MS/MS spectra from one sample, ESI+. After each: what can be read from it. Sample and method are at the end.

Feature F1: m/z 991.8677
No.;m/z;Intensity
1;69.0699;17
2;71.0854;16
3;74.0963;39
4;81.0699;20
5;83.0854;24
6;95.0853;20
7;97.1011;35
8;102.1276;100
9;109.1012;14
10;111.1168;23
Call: Ion formula C63H116NaO6+; adduct and structure open. Likely class: Glycerolipids. This ion alone may not settle the call. CE 27.5.
Assigned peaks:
- m/z 69.0699 C5H9+
- m/z 71.0854 C5H11+
- m/z 81.0699 C6H9+
- m/z 83.0854 C6H11+
- m/z 95.0853 C7H11+
- m/z 97.1011 C7H13+
- m/z 109.1012 C8H13+
- m/z 111.1168 C8H15+

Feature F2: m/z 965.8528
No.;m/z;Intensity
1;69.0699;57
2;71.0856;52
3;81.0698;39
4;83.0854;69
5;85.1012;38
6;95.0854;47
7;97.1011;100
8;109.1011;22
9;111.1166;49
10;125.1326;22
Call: Best ion formula, uncertain: C61H114NaO6+. CE 27.5.
Assigned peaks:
- m/z 69.0699 C5H9+
- m/z 71.0856 C5H11+
- m/z 81.0698 C6H9+
- m/z 83.0854 C6H11+
- m/z 85.1012 C6H13+
- m/z 95.0854 C7H11+
- m/z 97.1011 C7H13+
- m/z 109.1011 C8H13+
- m/z 111.1166 C8H15+
- m/z 125.1326 C9H17+

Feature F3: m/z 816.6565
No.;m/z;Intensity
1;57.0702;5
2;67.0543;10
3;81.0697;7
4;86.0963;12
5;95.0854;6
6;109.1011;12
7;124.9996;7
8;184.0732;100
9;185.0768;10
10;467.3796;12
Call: Fragments with one fitting formula: 109.1011 C8H13+, 95.0854 C7H11+, 86.0963 C5H12N+, 81.0697 C6H9+, 67.0543 C5H7+. No confident formula. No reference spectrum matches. CE 27.5.

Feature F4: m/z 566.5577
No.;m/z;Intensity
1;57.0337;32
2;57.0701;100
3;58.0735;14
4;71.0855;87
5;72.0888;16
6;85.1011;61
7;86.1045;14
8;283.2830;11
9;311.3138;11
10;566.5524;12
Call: Fragments with one fitting formula: 85.1011 C6H13+, 71.0855 C5H11+, 57.0701 C4H9+, 57.0337 C3H5O+. No confident formula. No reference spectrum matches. CE 27.5.

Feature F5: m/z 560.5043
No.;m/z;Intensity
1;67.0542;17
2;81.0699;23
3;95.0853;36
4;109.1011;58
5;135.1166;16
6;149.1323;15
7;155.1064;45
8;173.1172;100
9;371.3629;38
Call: Fragments with one fitting formula: 173.1172 C9H17O3+, 155.1064 C9H15O2+, 149.1323 C11H17+, 135.1166 C10H15+, 109.1011 C8H13+, 95.0853 C7H11+, 81.0699 C6H9+, 67.0542 C5H7+. Formula candidates: C36H66NO3+ (88% of fragment height). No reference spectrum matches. CE 27.5.

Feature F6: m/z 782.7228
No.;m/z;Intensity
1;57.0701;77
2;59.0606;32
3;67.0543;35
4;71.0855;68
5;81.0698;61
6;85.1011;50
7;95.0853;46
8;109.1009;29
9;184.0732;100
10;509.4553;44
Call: Fragments with one fitting formula: 109.1009 C8H13+, 95.0853 C7H11+, 85.1011 C6H13+, 81.0698 C6H9+, 71.0855 C5H11+, 67.0543 C5H7+, 59.0606 C2H7N2+, 57.0701 C4H9+. No confident formula. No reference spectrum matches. CE 27.5.

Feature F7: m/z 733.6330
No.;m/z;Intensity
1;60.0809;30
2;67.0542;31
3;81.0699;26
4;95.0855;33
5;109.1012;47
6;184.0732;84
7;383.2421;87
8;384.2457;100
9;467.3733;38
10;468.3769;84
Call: Fragments with one fitting formula: 109.1012 C8H13+, 95.0855 C7H11+, 81.0699 C6H9+, 67.0542 C5H7+, 60.0809 C3H10N+. No confident formula. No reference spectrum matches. CE 27.5.

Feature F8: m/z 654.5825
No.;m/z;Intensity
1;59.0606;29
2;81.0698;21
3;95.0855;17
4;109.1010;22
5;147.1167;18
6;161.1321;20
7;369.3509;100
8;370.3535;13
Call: Fragments with one fitting formula: 161.1321 C12H17+, 147.1167 C11H15+, 109.1010 C8H13+, 95.0855 C7H11+, 81.0698 C6H9+, 59.0606 C2H7N2+. Formula candidates: C43H76NO3+ (78% of fragment height). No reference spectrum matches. CE 27.5.

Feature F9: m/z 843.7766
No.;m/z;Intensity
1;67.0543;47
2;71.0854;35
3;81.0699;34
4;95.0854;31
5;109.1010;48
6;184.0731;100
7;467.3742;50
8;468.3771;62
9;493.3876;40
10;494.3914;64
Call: Fragments with one fitting formula: 109.1010 C8H13+, 95.0854 C7H11+, 81.0699 C6H9+, 71.0854 C5H11+, 67.0543 C5H7+. No confident formula. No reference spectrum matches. CE 27.5.

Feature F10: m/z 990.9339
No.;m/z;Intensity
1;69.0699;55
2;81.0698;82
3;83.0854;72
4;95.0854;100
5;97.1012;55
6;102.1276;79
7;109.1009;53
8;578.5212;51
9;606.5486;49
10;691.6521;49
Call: Best ion formula, uncertain: C63H122NO6+. What was isolated is the M+2 isotope of that ion. CE 27.5.

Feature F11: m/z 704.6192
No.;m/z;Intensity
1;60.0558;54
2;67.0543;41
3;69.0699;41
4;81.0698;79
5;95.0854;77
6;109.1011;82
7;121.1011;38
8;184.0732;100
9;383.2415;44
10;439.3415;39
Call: Fragments with one fitting formula: 109.1011 C8H13+, 95.0854 C7H11+, 81.0698 C6H9+, 69.0699 C5H9+, 67.0543 C5H7+. No confident formula. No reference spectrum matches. CE 27.5.

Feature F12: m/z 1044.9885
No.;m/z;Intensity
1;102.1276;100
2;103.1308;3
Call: Best ion formula, uncertain: C67H130NO6+. CE 27.5.

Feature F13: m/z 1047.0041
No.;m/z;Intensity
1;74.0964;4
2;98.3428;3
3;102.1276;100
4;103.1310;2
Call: Best ion formula, uncertain: C67H132NO6+. CE 27.5.

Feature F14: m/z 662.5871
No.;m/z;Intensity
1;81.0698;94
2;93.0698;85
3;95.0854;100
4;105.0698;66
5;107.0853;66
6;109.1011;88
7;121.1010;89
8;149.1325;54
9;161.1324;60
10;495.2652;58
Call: Best ion formula, uncertain: C45H76NO2+. CE 27.5.
Assigned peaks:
- m/z 81.0698 C6H9+
- m/z 93.0698 C7H9+
- m/z 95.0854 C7H11+
- m/z 105.0698 C8H9+
- m/z 107.0853 C8H11+
- m/z 109.1011 C8H13+
- m/z 149.1325 C11H17+
- m/z 161.1324 C12H17+

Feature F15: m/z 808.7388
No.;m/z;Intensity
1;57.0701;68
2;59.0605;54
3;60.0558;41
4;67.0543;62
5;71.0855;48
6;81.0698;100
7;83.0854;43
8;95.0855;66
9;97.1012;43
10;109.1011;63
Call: Fragments with one fitting formula: 109.1011 C8H13+, 97.1012 C7H13+, 95.0855 C7H11+, 83.0854 C6H11+, 81.0698 C6H9+, 71.0855 C5H11+, 67.0543 C5H7+, 59.0605 C2H7N2+, 57.0701 C4H9+. No confident formula. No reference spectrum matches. CE 27.5.

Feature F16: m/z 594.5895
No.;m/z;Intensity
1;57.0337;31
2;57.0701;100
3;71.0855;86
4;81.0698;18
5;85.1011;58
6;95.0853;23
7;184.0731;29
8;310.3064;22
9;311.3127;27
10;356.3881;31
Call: Fragments with one fitting formula: 95.0853 C7H11+, 85.1011 C6H13+, 81.0698 C6H9+, 71.0855 C5H11+, 57.0701 C4H9+, 57.0337 C3H5O+. No confident formula. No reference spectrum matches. CE 27.5.

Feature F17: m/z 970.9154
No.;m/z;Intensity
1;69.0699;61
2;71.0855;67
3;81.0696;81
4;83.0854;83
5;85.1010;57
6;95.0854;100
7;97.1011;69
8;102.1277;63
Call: Best ion formula, uncertain: C63H120NO5+. CE 27.5.
Assigned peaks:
- m/z 69.0699 C5H9+
- m/z 71.0855 C5H11+
- m/z 81.0696 C6H9+
- m/z 83.0854 C6H11+
- m/z 85.1010 C6H13+
- m/z 95.0854 C7H11+
- m/z 97.1011 C7H13+

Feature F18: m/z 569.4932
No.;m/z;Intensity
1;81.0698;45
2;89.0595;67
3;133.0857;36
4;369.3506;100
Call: Best ion formula, uncertain: C38H65O3+. This ion alone may not settle the call. CE 27.5.
Assigned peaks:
- m/z 81.0698 C6H9+
- m/z 369.3506 C27H45+

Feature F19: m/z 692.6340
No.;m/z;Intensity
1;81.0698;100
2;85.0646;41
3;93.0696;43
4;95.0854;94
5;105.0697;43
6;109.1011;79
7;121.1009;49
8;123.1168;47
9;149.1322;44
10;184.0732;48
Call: Formula candidates: C47H82NO2+ (90% of fragment height). Top candidate: [M+NH4]+ of C47H78O2. Assuming C47H82NO2+: fragments: 149.1322 C11H17+, 109.1011 C8H13+, 105.0697 C8H9+, 95.0854 C7H11+, 93.0696 C7H9+, 85.0646 C5H9O+, 81.0698 C6H9+. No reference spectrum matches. CE 27.5.

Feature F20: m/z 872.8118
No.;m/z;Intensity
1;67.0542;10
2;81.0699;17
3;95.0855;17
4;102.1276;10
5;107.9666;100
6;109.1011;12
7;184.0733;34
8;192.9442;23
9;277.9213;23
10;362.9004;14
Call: Fragments with one fitting formula: 109.1011 C8H13+, 102.1276 C6H16N+, 95.0855 C7H11+, 81.0699 C6H9+, 67.0542 C5H7+. No confident formula. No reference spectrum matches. CE 27.5.

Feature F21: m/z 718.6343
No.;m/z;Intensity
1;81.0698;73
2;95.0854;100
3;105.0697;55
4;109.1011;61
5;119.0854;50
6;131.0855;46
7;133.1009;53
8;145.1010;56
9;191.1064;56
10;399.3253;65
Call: Formula candidates: C45H84NO5+ (94% of fragment height). Assuming C45H84NO5+: fragment formulas: 191.1064 C12H15O2+, 145.1010 C11H13+, 133.1009 C10H13+, 131.0855 C10H11+, 119.0854 C9H11+, 109.1011 C8H13+, 105.0697 C8H9+, 95.0854 C7H11+, 81.0698 C6H9+. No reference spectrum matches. CE 27.5.

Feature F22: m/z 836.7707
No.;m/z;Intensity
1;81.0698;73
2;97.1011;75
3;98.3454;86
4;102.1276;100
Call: Ion formula C52H102NO6+; adduct and structure open. Likely class: Glycerolipids. A better scan would help confirm this. CE 27.5.
Assigned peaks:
- m/z 81.0698 C6H9+
- m/z 97.1011 C7H13+

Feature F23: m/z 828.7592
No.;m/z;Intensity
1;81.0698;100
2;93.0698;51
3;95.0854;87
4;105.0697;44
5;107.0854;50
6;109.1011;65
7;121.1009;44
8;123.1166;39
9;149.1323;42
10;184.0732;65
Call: Fragments with one fitting formula: 149.1323 C11H17+, 109.1011 C8H13+, 107.0854 C8H11+, 105.0697 C8H9+, 95.0854 C7H11+, 93.0698 C7H9+, 81.0698 C6H9+. No confident formula. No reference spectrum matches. CE 27.5.

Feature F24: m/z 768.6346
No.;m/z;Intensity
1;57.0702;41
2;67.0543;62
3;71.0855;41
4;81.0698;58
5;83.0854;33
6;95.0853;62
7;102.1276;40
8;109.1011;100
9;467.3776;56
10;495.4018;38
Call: Fragments with one fitting formula: 109.1011 C8H13+, 102.1276 C6H16N+, 95.0853 C7H11+, 83.0854 C6H11+, 81.0698 C6H9+, 71.0855 C5H11+, 67.0543 C5H7+, 57.0702 C4H9+. No confident formula. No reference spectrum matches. CE 27.5.

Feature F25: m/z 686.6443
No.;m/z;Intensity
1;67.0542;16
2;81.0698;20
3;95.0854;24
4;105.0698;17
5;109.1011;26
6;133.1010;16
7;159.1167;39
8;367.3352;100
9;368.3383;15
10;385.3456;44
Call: [M+NH4]+ of C45H80O3; a weak lead is CCCCCCCCCCCCCCCCCC(=O)OC1CCC2(C)C3CCC4(C)C(C(C)CCCC(C)C)CCC4C3CC3OC32C1 or something close to it. Likely class: Steroids and steroid derivatives. CE 27.5.
Assigned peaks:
- m/z 67.0542 C5H7+
- m/z 81.0698 C6H9+
- m/z 95.0854 C7H11+
- m/z 105.0698 C8H9+
- m/z 109.1011 C8H13+
- m/z 133.1010 C10H13+
- m/z 159.1167 C12H15+
- m/z 367.3352 C27H43+
- m/z 385.3456 C27H45O+
Possible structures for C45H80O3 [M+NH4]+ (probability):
- CCCCCCCCCCCCCCCCCC(=O)OC1CCC2(C)C3CCC4(C)C(C(C)CCCC(C)C)CCC4C3CC3OC32C1, p=19%
- CCCCCCCCCCCCCCCCCC(=O)OC1CC(O)CC2=CCC3C4CCC(C(C)CCCC(C)C)C4(C)CCC3C21C, p=8%
- CCCCCCCCCCCCCCCCCC(=O)OC1CCC2(C)C(=CC(O)C3C2CCC2(C)C(C(C)CCCC(C)C)CCC32)C1, p=5%
- something else, p=68%

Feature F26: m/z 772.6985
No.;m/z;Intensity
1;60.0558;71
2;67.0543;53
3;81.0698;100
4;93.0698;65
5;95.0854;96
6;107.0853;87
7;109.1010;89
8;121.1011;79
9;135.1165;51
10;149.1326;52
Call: Likely formula C53H86O2 ([M+NH4]+, ion C53H90NO2+). CE 27.5.
Assigned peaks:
- m/z 67.0543 C5H7+
- m/z 81.0698 C6H9+
- m/z 93.0698 C7H9+
- m/z 95.0854 C7H11+
- m/z 107.0853 C8H11+
- m/z 109.1010 C8H13+
- m/z 135.1165 C10H15+
- m/z 149.1326 C11H17+

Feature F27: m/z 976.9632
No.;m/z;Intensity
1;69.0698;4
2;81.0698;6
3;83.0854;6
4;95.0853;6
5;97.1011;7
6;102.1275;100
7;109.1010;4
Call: Fragments with one fitting formula: 102.1275 C6H16N+, 97.1011 C7H13+, 95.0853 C7H11+, 83.0854 C6H11+, 81.0698 C6H9+. No confident formula. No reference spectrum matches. CE 27.5.

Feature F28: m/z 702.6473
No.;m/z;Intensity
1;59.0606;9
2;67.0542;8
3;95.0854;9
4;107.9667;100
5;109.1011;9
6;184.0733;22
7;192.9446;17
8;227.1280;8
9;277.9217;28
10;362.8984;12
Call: Fragments with one fitting formula: 109.1011 C8H13+, 95.0854 C7H11+, 67.0542 C5H7+, 59.0606 C2H7N2+. No confident formula. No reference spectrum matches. CE 27.5.

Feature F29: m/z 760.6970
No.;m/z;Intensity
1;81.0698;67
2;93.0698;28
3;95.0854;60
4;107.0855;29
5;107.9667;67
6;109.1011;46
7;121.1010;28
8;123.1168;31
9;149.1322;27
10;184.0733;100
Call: Fragments with one fitting formula: 149.1322 C11H17+, 109.1011 C8H13+, 107.0855 C8H11+, 95.0854 C7H11+, 93.0698 C7H9+, 81.0698 C6H9+. No confident formula. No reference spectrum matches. CE 27.5.

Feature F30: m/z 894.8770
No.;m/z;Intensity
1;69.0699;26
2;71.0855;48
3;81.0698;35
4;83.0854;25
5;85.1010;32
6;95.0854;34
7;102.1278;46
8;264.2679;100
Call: Fragments with one fitting formula: 102.1278 C6H16N+, 95.0854 C7H11+, 85.1010 C6H13+, 83.0854 C6H11+, 81.0698 C6H9+, 71.0855 C5H11+, 69.0699 C5H9+. No confident formula. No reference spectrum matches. CE 27.5.

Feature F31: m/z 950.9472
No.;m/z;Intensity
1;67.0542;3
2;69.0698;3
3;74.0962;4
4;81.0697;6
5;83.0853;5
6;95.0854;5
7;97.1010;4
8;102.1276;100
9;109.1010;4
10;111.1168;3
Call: Fragments with one fitting formula: 102.1276 C6H16N+, 95.0854 C7H11+, 81.0697 C6H9+. No confident formula. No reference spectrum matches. CE 27.5.

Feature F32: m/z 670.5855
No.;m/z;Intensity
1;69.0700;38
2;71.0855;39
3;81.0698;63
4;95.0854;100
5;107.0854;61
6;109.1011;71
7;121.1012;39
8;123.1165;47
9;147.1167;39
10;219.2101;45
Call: Fragments with one fitting formula: 147.1167 C11H15+, 109.1011 C8H13+, 107.0854 C8H11+, 95.0854 C7H11+, 81.0698 C6H9+, 71.0855 C5H11+, 69.0700 C5H9+. Formula candidates: C42H76N3O3+ (100% of fragment height). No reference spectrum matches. CE 27.5.

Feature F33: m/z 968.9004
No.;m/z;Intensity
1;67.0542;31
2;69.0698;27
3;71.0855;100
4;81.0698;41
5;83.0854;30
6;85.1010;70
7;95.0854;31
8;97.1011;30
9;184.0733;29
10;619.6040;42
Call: Best ion formula, uncertain: C63H118NO5+. This ion alone may not settle the call. CE 27.5.
Assigned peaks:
- m/z 67.0542 C5H7+
- m/z 69.0698 C5H9+
- m/z 71.0855 C5H11+
- m/z 81.0698 C6H9+
- m/z 83.0854 C6H11+
- m/z 85.1010 C6H13+
- m/z 95.0854 C7H11+
- m/z 97.1011 C7H13+
- m/z 619.6040 C44H77N+•

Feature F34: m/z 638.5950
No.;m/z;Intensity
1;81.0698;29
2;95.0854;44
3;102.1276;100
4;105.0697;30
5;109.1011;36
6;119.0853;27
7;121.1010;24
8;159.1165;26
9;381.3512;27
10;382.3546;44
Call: Fragments with one fitting formula: 159.1165 C12H15+, 119.0853 C9H11+, 109.1011 C8H13+, 105.0697 C8H9+, 102.1276 C6H16N+, 95.0854 C7H11+, 81.0698 C6H9+. No confident formula. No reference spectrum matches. CE 27.5.
